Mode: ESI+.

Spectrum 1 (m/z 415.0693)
104.899 5
105.065 10
106.073 7
107.086 8 C8H11+
113.060 13
114.064 10
119.090 16
120.092 8
129.982 6
133.064 100 C9H9O+
134.074 12
139.112 8 C9H15O+
151.079 5
152.079 6
161.097 7 C11H13O+
182.109 6
218.984 6
238.986 6
263.126 7
281.152 8
297.231 7
319.174 7
330.108 7
342.882 5
Best ion formula, uncertain: C23H21Cl2OS+. This scan alone may not settle the call. Elutes at 5.6 min.
Structure candidates for C23H20Cl2OS [M+H]+, most likely first: Cc1ccc(C(=O)CC(Sc2ccc(Cl)cc2)c2ccc(Cl)cc2)cc1C (0.25); not listed (0.75)

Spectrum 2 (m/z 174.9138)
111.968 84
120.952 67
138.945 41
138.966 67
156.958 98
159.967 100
Reads as inorganic or metal-containing ion. Elutes at 2.0 min.

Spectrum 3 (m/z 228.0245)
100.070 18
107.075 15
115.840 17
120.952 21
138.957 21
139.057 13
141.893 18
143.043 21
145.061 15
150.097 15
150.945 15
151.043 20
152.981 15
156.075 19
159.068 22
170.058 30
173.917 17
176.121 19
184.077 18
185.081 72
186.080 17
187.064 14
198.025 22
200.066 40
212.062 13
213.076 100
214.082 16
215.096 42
Best ion formula, uncertain: C7H6N3O6+. Some main peaks are unassigned, so the spectrum may be mixed. Elutes at 3.6 min.

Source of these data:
Mass spectrometer: maXis
Study design: A library of natural product phytochemical standards was analysed by LC-MS/MS to build spectral library entries. Each well holds a pooled mixture of compounds from one library plate row, with no biological comparison.
This injection: material: 8,8-Dimethyl-10H-pyrano[2,3-f]chromen-2,9-dione; extract: methanol; method: Bruker maXis qTOF, C18, positive ESI, data-dependent MS/MS; run type: standard
Project: Pretwick Phytochemical Library (NIH)
